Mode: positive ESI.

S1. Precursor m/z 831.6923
ion at 773.4581, 11
ion at 722.7875, 9
ion at 693.6146, 8
ion at 687.6219, 9
ion at 646.9703, 10
ion at 640.9626, 9
ion at 630.4079, 9
ion at 508.2749, 8
ion at 504.1211, 9
ion at 459.2416, 9
ion at 441.3075, 9
ion at 440.7397, 11
ion at 420.1210, 11
ion at 415.2137, 8
ion at 366.1337, 11
ion at 315.2361, 8
ion at 313.2733, 10
ion at 311.1589, 11
ion at 283.0103, 10
ion at 265.2663, 8
ion at 221.0603, 11
ion at 214.2305, 9
ion at 185.0802, 18 "C9H13O4+"
ion at 184.0737, 100
ion at 177.1149, 8
ion at 134.1406, 9
ion at 86.0915, 9
ion at 80.9471, 15
Best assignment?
Ion formula probably C47H96N2O7P+. It comes off at 7.0 min.

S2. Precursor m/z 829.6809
ion at 753.1162, 6
ion at 747.4872, 6
ion at 742.4740, 8
ion at 690.6475, 11 "C41H89NO4P+"
ion at 688.6249, 7 "C44H82NO4+"
ion at 650.4234, 6
ion at 635.3989, 6
ion at 595.9606, 8
ion at 577.5073, 6
ion at 552.4980, 6 "C34H66NO4+"
ion at 536.3809, 6
ion at 518.3052, 8
ion at 512.2633, 6
ion at 503.3316, 6
ion at 465.1263, 10
ion at 449.2647, 6
ion at 413.9914, 6
ion at 347.1703, 10 "C15H28N2O5P+"
ion at 310.0765, 6
ion at 295.9836, 7
ion at 215.0752, 8
ion at 204.0832, 9
ion at 185.1008, 8
ion at 185.0754, 15
ion at 184.0723, 100
ion at 160.0045, 7
ion at 155.1586, 9
ion at 124.9961, 9
Identity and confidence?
Ion formula probably C47H94N2O7P+. Confidence 0.74. It comes off at 7.0 min.

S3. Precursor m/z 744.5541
ion at 686.3837, 14
ion at 656.6025, 13
ion at 638.1276, 12
ion at 606.5605, 15
ion at 605.5477, 36 "C39H73O4+"
ion at 604.5417, 16 "C35H75NO4P+"
ion at 603.5859, 15
ion at 603.5287, 40 "C39H71O4+"
ion at 603.3643, 15
ion at 601.5269, 30 "C36H74O4P+"
ion at 355.1004, 16
ion at 341.3246, 15
ion at 339.2931, 13
ion at 337.2713, 15 "C21H37O3+"
ion at 325.2531, 14 "C23H33O+"
ion at 306.2972, 14
ion at 267.2585, 12
ion at 264.2637, 12
ion at 263.2822, 12
ion at 246.2341, 14
ion at 185.0850, 15
ion at 184.0712, 100
ion at 173.0224, 11
ion at 161.1304, 16
ion at 155.0818, 12 "C5H16O3P+"
ion at 135.1140, 15
ion at 86.0915, 12
ion at 82.0724, 15
Identity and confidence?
Ion formula probably C41H79NO8P+. Confidence 0.74. It comes off at 7.1 min.

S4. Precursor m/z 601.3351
ion at 347.2630, 3
ion at 343.3087, 6
ion at 342.3111, 17
ion at 341.3493, 13
ion at 341.3055, 100 "C21H41O3+"
ion at 335.0724, 5 "C9H20O11P+"
ion at 317.0595, 3
ion at 285.2781, 5 "C18H37O2+"
ion at 261.0423, 6
ion at 249.2598, 4
ion at 243.0257, 3
ion at 155.0324, 3
ion at 155.0078, 25
ion at 137.1272, 4
ion at 127.8256, 3
ion at 124.1132, 3
ion at 109.0285, 3
ion at 98.9805, 12
ion at 85.0965, 4
ion at 83.0823, 3
What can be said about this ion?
Probably LPI 18:0, C27H53O12P, as [M+H]+. Confidence 0.73. It comes off at 7.1 min.

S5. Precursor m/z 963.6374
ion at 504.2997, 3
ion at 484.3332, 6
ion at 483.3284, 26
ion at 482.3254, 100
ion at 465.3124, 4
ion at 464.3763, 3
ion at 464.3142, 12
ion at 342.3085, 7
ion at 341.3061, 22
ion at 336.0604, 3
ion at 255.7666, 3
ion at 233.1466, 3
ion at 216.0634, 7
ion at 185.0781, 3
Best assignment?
Ion formula probably C46H97N2O14P2+. This scan alone may not settle the call. Confidence 0.71. It comes off at 7.3 min.

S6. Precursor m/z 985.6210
ion at 839.6235, 7
ion at 798.5354, 8
ion at 731.0410, 6
ion at 648.6502, 6
ion at 635.2285, 7 "C21H46N2NaO14P2+"
ion at 579.2743, 6
ion at 527.3088, 6
ion at 526.2878, 9
ion at 506.3155, 6
ion at 505.3098, 19
ion at 504.3073, 100
ion at 487.2952, 7
ion at 483.3354, 7
ion at 482.3382, 16
ion at 482.3264, 6
ion at 482.3145, 6
ion at 477.8589, 6
ion at 464.3035, 11
ion at 462.2712, 7
ion at 461.2656, 13
ion at 443.2515, 11
ion at 389.0324, 6
ion at 381.3042, 6
ion at 365.3089, 7
ion at 361.1416, 6
ion at 301.1424, 6
ion at 282.2751, 7
ion at 138.0621, 8
Which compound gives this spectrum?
Ion formula probably C46H96N2NaO14P2+. This scan alone may not settle the call. Confidence 0.69. It comes off at 7.4 min.

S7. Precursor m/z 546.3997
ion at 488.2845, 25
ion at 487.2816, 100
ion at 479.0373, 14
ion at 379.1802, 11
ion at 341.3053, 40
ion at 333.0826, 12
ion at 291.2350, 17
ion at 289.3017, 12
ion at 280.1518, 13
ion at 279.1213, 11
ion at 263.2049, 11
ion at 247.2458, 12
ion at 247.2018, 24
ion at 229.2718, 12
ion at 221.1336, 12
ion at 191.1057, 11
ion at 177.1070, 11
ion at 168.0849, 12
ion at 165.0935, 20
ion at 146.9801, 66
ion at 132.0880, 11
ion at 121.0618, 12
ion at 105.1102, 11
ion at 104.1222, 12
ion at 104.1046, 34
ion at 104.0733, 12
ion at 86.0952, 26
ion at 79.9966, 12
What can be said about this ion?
Ion formula probably C29H56NO8+. This spectrum alone may not be enough to confirm it. Much of the strong signal is not assigned to this ion. It comes off at 7.4 min.

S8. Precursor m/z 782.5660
ion at 782.5655, 16
ion at 780.5593, 9
ion at 724.5039, 9
ion at 723.4948, 18 "C41H72O8P+ loss of C3H9N"
ion at 721.4680, 5
ion at 666.4916, 6
ion at 623.2365, 7
ion at 600.5042, 8
ion at 599.4984, 16
ion at 578.5296, 6
ion at 577.5092, 9
ion at 543.1972, 6
ion at 539.5712, 7 "C36H75O2+"
ion at 524.4551, 5
ion at 524.3549, 6
ion at 506.3595, 5 "C26H53NO6P+"
ion at 447.3495, 6
ion at 415.2338, 7
ion at 389.9816, 7
ion at 388.2994, 6
ion at 208.0093, 6
ion at 185.0777, 14
ion at 184.0727, 100
ion at 147.0780, 6
ion at 146.9808, 11
ion at 140.0663, 5
ion at 137.0549, 6
ion at 133.0446, 6
Identity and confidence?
Ion C44H81NO8P+, likely [M]+ of C44H81NO8P; structure open. Confidence 0.90. It comes off at 7.5 min.

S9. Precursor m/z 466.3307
ion at 466.3241, 11 "C23H49NO6P+ (precursor)"
ion at 448.3230, 15
ion at 392.2899, 12 "C20H43NO4P+ loss of C3H6O2"
ion at 375.7429, 12
ion at 323.2486, 11
ion at 313.3289, 12
ion at 312.3839, 11
ion at 312.3247, 13 "C20H42NO+"
ion at 308.3322, 11 "C21H42N+"
ion at 296.3199, 11
ion at 295.3187, 17
ion at 294.3157, 100 "C20H40N+"
ion at 239.1551, 11
ion at 202.0747, 12
ion at 195.1248, 13
ion at 184.0667, 11
ion at 176.0635, 11
ion at 165.1342, 10
ion at 155.9693, 13 "CH3NO6P+"
ion at 151.0196, 11
ion at 142.0282, 11
ion at 133.0814, 10
ion at 115.0499, 11
ion at 109.0596, 13
ion at 98.9821, 12
ion at 95.0815, 11
ion at 93.0629, 10
ion at 80.9703, 11
Annotation?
Ion formula probably C23H49NO6P+. Class: Glycerophospholipids. Confidence 0.58. It comes off at 7.6 min.

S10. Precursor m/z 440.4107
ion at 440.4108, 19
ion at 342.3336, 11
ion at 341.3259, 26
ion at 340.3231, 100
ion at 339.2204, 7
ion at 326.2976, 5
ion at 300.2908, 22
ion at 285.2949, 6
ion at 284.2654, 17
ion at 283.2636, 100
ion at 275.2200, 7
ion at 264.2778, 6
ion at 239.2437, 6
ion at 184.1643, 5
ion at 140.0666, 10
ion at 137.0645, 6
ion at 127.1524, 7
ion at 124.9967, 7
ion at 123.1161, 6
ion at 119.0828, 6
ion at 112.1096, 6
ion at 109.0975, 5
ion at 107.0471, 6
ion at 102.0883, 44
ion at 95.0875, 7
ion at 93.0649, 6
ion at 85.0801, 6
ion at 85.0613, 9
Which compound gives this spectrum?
The ion is C27H54NO3+. This scan alone may not settle the call. It comes off at 7.6 min.

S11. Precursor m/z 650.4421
ion at 647.3245, 8
ion at 617.2663, 8
ion at 605.2015, 9
ion at 467.3624, 10 "C28H52O3P+"
ion at 465.2505, 11
ion at 457.1398, 10
ion at 397.9753, 10
ion at 392.3406, 12
ion at 381.1956, 8
ion at 367.3214, 9 "C23H43O3+"
ion at 365.1873, 10
ion at 350.3181, 10
ion at 344.2541, 8
ion at 328.1021, 10
ion at 313.9845, 8
ion at 288.9231, 8
ion at 288.2545, 11 "C16H34NO3+"
ion at 285.7894, 10
ion at 282.2818, 9
ion at 265.2825, 9
ion at 264.2697, 14 "C18H34N+"
ion at 227.0678, 11
ion at 208.1441, 10
ion at 198.1800, 8
ion at 185.0736, 15
ion at 184.1382, 16
ion at 184.0739, 100
ion at 115.0073, 12
Annotation?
Ion formula probably C33H65NO9P+. This scan alone may not settle the call. Confidence 0.70. It comes off at 7.7 min.

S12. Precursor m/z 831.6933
ion at 831.6886, 11
ion at 829.6821, 12
ion at 689.6339, 6
ion at 688.6257, 5
ion at 630.6163, 6 "C42H80NO2+"
ion at 618.6064, 6
ion at 575.5063, 9
ion at 558.3829, 5
ion at 543.7220, 5
ion at 421.2552, 4
ion at 310.3162, 5
ion at 282.1153, 5
ion at 265.2648, 5 "C17H33N2+"
ion at 264.2641, 9
ion at 253.2712, 5
ion at 252.2711, 4
ion at 246.0443, 5
ion at 224.1332, 6
ion at 204.0863, 11
ion at 186.0767, 9
ion at 185.0770, 16
ion at 184.0727, 100
ion at 184.0144, 5 "C7H7NO3P+"
ion at 169.9796, 5
ion at 155.0672, 4
ion at 146.9828, 5 "C4H4O4P+"
ion at 104.1059, 5 "C5H14NO+"
ion at 62.0104, 5
Annotation?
Ion formula probably C47H96N2O7P+. Confidence 0.74. It comes off at 7.7 min.

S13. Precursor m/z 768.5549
ion at 725.5752, 14
ion at 724.0875, 14
ion at 723.4854, 18
ion at 629.5466, 20 "C41H73O4+"
ion at 628.5344, 29
ion at 627.5348, 51 "C41H71O4+"
ion at 604.5386, 19
ion at 604.4492, 14 "C36H63NO4P+"
ion at 601.0818, 14
ion at 600.5042, 13 "C35H71NO4P+"
ion at 586.5329, 15
ion at 577.5278, 20
ion at 511.3985, 13
ion at 502.2622, 13
ion at 366.1379, 16
ion at 342.3143, 14 "C24H40N+"
ion at 341.3067, 32
ion at 325.3036, 14
ion at 310.3183, 14
ion at 264.2736, 18
ion at 203.1728, 15
ion at 184.0715, 100
ion at 173.0173, 16
ion at 164.9990, 14
ion at 164.0097, 14 "C4H7NO4P+"
ion at 146.9997, 13
ion at 146.9816, 30
ion at 120.9621, 14
What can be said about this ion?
Ion formula probably C43H79NO8P+. Confidence 0.82. It comes off at 7.7 min.

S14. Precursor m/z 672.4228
ion at 672.4246, 41 "C33H64NNaO9P+ (precursor)"
ion at 658.9026, 12
ion at 632.6469, 11
ion at 625.5920, 12
ion at 614.3527, 37
ion at 613.6032, 9
ion at 613.3527, 68
ion at 600.5170, 11
ion at 592.4484, 9
ion at 562.4061, 11
ion at 508.3260, 9
ion at 491.3604, 15
ion at 490.3538, 51
ion at 489.3577, 100
ion at 468.3781, 13
ion at 467.3698, 13
ion at 377.2169, 12
ion at 357.1125, 13
ion at 346.1788, 10
ion at 336.9908, 11
ion at 316.1903, 9 "C19H26NO3+"
ion at 292.0914, 12
ion at 291.1239, 12
ion at 277.2187, 10
ion at 184.0693, 32
ion at 164.9914, 11 "C2H7NaO5P+"
ion at 146.9820, 34 "C2H5NaO4P+"
ion at 86.0917, 12
Best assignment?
Tentatively the lipid PC 25:1;O (C33H64NO9P, [M+Na]+). Confidence 0.57. It comes off at 7.8 min.

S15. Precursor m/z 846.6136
ion at 846.6162, 13 "C46H89NO10P+ (precursor)"
ion at 842.7202, 12
ion at 784.5773, 11 "C44H83NO8P+ loss of C2H6O2"
ion at 783.5882, 11 "C45H84O8P+ loss of CH5NO2"
ion at 782.5575, 24
ion at 691.6020, 11
ion at 671.6172, 18
ion at 663.5972, 12 "C39H84O5P+"
ion at 662.6255, 29
ion at 661.6178, 26 "C40H86O4P+"
ion at 659.5756, 12
ion at 627.5472, 10 "C38H76O4P+"
ion at 594.2252, 13
ion at 516.3345, 10
ion at 410.3638, 11 "C25H48NO3+"
ion at 381.9065, 12
ion at 352.2833, 11 "C21H38NO3+"
ion at 292.2985, 11 "C20H38N+"
ion at 258.1567, 12
ion at 204.0862, 27 "C8H14NO5+"
ion at 203.1279, 11 "C10H19O4+"
ion at 185.0751, 36
ion at 184.0729, 100
ion at 147.9837, 11
ion at 146.9818, 25
ion at 126.0496, 13
ion at 115.0714, 11
ion at 83.0841, 19 "C6H11+"
Best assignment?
Ion formula probably C46H89NO10P+. This scan alone may not settle the call. Confidence 0.77. It comes off at 7.9 min.

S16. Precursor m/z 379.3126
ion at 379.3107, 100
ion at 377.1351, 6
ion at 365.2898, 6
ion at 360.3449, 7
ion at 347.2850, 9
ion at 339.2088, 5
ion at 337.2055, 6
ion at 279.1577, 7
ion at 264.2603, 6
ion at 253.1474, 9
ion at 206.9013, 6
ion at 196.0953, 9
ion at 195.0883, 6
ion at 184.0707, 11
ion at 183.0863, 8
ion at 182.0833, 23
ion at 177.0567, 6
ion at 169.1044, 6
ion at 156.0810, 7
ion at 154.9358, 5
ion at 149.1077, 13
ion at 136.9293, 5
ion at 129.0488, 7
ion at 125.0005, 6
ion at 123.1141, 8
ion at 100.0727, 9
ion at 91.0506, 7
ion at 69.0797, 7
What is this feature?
Losses from the precursor: CH4O to 347.2850. Fragments with one fitting formula: 156.0810 C11H10N+. It comes off at 8.0 min.

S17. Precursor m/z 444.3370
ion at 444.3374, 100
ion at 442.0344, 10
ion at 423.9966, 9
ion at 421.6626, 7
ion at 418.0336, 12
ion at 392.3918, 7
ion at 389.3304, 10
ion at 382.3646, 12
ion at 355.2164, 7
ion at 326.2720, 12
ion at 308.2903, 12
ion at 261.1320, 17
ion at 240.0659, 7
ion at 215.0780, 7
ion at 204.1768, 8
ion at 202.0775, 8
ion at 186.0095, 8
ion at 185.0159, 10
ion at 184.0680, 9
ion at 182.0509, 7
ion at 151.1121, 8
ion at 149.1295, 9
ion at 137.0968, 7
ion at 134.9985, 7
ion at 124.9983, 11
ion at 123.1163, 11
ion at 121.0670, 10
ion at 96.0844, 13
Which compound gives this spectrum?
Fragments with one fitting formula: 151.1121 C10H15O+, 137.0968 C9H13O+, 123.1163 C9H15+. It comes off at 8.0 min.

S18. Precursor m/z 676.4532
ion at 674.4455, 10
ion at 660.4929, 10
ion at 657.3854, 13
ion at 558.3665, 9
ion at 538.5195, 10
ion at 537.5172, 12
ion at 533.3821, 11 "C32H53O6+"
ion at 522.4710, 10
ion at 522.4119, 11 "C31H56NO5+"
ion at 494.3886, 13
ion at 462.2785, 14 "C19H45NO9P+"
ion at 412.0512, 10
ion at 373.8371, 16
ion at 362.3013, 14
ion at 311.2458, 19
ion at 283.2672, 13
ion at 266.2929, 12
ion at 263.2396, 11
ion at 259.1340, 12
ion at 250.2486, 14
ion at 238.0430, 10
ion at 193.1578, 13 "C13H21O+"
ion at 185.0760, 15
ion at 184.0716, 100
ion at 153.0950, 14
ion at 136.0743, 18 "C8H10NO+"
ion at 124.9980, 12
ion at 95.0832, 12
Annotation?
Ion formula probably C35H67NO9P+. Class: Glycerophospholipids. Confidence 0.74. It comes off at 8.0 min.

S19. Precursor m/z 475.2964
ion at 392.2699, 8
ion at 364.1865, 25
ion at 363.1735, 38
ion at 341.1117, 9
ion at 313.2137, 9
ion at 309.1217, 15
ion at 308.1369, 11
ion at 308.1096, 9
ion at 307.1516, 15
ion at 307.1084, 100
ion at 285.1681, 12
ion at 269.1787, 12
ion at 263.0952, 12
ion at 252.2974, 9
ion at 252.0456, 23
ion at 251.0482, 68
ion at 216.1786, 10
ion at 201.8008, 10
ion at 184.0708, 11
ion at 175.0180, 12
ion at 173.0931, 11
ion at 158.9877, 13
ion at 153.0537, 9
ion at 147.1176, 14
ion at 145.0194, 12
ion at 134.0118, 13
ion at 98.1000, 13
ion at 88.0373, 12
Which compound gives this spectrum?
Ion formula probably C28H44O4P+. This scan alone may not settle the call. It comes off at 8.3 min.

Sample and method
Study organism: Homo sapiens
Instrument: maXis
Preparation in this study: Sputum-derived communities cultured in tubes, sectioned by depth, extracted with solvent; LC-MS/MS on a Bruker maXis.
Material: sputum culture section
Study: 3D WinCF Tubes
Accession: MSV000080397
